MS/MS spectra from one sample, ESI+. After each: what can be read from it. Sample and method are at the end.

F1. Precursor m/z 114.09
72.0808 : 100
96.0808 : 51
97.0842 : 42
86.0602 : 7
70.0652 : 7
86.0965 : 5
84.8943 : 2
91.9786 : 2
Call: By mass alone: 96.0808 C6H10N+, 86.0965 C5H12N+, 86.0602 C4H8NO+, 72.0808 C4H10N+, 70.0652 C4H8N+. Eluted at 8.6 min.

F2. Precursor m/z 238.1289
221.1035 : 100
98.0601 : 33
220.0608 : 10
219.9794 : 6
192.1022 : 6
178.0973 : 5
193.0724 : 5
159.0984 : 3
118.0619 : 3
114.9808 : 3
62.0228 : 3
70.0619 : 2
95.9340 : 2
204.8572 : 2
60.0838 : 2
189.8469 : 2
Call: No confident match or formula. Eluted at 8.1 min.

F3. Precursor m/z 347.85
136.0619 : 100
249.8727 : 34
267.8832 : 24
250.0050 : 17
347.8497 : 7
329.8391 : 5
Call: Unknown. Eluted at 6.4 min.

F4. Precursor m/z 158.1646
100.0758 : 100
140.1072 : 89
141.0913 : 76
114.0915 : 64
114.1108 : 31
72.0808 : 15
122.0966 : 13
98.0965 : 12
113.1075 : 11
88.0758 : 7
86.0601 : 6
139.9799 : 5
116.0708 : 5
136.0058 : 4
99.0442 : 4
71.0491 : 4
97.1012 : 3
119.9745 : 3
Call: By mass alone: 113.1075 C6H13N2+, 98.0965 C6H12N+, 72.0808 C4H10N+. Eluted at 4.9 min.

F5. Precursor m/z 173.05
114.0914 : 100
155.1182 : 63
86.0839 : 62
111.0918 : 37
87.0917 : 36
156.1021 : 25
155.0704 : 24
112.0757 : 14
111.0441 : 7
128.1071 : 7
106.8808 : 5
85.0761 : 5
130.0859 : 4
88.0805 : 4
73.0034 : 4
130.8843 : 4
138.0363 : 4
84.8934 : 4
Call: Unknown. Eluted at 8.2 min.

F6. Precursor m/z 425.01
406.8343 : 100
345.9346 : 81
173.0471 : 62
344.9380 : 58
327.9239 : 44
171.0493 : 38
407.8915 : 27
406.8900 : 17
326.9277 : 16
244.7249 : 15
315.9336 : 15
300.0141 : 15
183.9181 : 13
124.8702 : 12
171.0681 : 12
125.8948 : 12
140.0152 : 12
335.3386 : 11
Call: Reads as inorganic or metal-containing ion. Eluted at 6.6 min.

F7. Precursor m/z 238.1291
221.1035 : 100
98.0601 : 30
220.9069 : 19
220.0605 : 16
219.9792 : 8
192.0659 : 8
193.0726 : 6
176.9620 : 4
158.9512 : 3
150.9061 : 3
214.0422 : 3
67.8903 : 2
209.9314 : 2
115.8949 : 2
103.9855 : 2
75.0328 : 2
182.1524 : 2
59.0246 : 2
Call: No confident match or formula. Eluted at 7.5 min.

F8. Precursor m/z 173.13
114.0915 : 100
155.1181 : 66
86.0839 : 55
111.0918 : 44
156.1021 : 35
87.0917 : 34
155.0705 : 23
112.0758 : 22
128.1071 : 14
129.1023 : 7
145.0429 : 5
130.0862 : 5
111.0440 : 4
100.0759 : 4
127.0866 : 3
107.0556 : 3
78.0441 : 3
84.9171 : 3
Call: By mass alone: 111.0918 C6H11N2+, 87.0917 C4H11N2+. Eluted at 8.8 min.

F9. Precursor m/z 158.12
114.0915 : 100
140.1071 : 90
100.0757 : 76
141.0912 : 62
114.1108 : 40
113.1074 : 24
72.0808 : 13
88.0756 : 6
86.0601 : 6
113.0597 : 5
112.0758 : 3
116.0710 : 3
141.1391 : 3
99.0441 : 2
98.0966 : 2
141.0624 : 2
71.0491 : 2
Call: No confident match or formula. Eluted at 9.7 min.

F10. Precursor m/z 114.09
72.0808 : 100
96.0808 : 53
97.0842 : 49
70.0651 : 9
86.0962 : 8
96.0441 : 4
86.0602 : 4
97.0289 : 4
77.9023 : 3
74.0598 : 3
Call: By mass alone: 96.0808 C6H10N+, 86.0962 C5H12N+, 72.0808 C4H10N+, 70.0651 C4H8N+. Eluted at 9.7 min.

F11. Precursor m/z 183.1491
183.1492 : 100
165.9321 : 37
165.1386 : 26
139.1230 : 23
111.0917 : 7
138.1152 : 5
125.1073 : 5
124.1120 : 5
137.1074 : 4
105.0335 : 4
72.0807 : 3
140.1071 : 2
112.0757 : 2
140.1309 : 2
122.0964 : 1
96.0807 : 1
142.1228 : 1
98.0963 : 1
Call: By mass alone: 165.1386 C10H17N2+, 139.1230 C8H15N2+, 137.1074 C8H13N2+, 125.1073 C7H13N2+, 124.1120 C8H14N+, 111.0917 C6H11N2+, 72.0807 C4H10N+. Eluted at 10.3 min.

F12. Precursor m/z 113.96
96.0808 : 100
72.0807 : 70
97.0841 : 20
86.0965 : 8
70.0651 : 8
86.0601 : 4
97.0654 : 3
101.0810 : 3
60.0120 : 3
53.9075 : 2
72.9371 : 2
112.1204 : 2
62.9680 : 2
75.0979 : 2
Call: No confident match or formula. Eluted at 5.1 min.

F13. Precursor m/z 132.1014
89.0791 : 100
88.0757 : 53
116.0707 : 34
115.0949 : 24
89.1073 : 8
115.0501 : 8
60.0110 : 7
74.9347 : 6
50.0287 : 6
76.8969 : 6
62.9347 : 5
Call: By mass alone: 116.0707 C5H10NO2+, 88.0757 C4H10NO+. Eluted at 8.1 min.

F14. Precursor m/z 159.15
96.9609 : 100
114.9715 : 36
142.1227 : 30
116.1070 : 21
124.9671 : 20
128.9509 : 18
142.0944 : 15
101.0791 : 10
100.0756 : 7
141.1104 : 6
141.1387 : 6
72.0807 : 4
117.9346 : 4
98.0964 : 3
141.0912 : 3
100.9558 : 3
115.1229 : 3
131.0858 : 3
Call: By mass alone: 141.1387 C8H17N2+. Eluted at 5.4 min.

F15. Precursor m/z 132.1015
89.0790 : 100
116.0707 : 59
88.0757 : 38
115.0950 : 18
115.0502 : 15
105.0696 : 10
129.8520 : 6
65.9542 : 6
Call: By mass alone: 116.0707 C5H10NO2+, 88.0757 C4H10NO+. Eluted at 8.7 min.

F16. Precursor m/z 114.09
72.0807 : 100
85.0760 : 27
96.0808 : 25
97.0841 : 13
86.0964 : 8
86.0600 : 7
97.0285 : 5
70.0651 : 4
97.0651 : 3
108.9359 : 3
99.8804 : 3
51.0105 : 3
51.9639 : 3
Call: By mass alone: 96.0808 C6H10N+, 86.0964 C5H12N+, 86.0600 C4H8NO+, 85.0760 C4H9N2+, 72.0807 C4H10N+. Eluted at 10.3 min.

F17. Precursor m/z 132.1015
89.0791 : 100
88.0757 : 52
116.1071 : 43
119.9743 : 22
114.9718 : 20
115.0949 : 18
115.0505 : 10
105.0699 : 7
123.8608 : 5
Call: By mass alone: 88.0757 C4H10NO+. Eluted at 4.8 min.

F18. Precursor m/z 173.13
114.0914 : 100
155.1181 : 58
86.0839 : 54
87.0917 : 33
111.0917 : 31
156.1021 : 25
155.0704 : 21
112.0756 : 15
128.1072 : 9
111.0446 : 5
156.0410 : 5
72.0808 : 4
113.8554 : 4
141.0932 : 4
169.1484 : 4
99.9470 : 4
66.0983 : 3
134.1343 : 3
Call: By mass alone: 111.0917 C6H11N2+, 87.0917 C4H11N2+. Eluted at 8.3 min.

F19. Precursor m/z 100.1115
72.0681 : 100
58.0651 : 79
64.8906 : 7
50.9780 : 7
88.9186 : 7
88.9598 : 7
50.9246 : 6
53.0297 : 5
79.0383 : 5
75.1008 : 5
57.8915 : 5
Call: By mass alone: 58.0651 C3H8N+. Eluted at 6.0 min.

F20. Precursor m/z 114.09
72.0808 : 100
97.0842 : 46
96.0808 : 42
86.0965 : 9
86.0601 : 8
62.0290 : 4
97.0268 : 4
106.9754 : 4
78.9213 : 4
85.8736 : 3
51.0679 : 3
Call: By mass alone: 96.0808 C6H10N+, 86.0965 C5H12N+, 86.0601 C4H8NO+, 72.0808 C4H10N+. Eluted at 9.2 min.

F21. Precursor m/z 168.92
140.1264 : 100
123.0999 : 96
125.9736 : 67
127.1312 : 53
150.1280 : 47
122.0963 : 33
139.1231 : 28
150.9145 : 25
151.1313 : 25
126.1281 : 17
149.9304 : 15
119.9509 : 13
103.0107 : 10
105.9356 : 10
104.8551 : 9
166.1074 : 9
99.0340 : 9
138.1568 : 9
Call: Unknown. Eluted at 5.2 min.

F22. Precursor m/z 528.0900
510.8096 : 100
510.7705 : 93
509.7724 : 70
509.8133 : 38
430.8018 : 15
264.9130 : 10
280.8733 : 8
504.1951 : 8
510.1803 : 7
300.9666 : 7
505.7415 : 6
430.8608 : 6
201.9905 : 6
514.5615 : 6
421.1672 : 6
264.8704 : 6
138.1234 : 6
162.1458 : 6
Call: Reads as inorganic or metal-containing ion. Eluted at 6.4 min.

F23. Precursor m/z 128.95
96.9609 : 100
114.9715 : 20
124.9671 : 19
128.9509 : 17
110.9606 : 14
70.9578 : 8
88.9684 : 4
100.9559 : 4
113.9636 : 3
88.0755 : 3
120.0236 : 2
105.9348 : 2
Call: Reads as inorganic or metal-containing ion. Eluted at 5.1 min.

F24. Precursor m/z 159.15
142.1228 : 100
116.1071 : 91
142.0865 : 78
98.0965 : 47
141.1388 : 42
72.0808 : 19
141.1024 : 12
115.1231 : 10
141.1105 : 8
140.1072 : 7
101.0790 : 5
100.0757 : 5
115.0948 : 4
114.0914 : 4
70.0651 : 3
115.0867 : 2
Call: By mass alone: 141.1388 C8H17N2+, 115.1231 C6H15N2+, 98.0965 C6H12N+, 72.0808 C4H10N+. Eluted at 8.9 min.

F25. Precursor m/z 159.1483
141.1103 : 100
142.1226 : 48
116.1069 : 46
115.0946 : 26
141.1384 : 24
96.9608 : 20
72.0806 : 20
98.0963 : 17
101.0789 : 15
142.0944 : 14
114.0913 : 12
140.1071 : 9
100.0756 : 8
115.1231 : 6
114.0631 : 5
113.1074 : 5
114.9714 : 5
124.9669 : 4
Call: By mass alone: 141.1384 C8H17N2+, 115.1231 C6H15N2+, 98.0963 C6H12N+, 72.0806 C4H10N+. Eluted at 5.9 min.

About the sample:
Source given for the study: environmental samples
Instrument: LTQ Orbitrap Velos Pro
Preparation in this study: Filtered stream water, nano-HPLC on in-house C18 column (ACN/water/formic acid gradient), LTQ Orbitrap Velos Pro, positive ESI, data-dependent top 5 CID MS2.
Setting: West Elk stream
Microcosm type: abiotic
Health: hydraulic fracturing unimpacted
Material: stream water
Time: day 14
Treatment: DBNPA biocide
Study: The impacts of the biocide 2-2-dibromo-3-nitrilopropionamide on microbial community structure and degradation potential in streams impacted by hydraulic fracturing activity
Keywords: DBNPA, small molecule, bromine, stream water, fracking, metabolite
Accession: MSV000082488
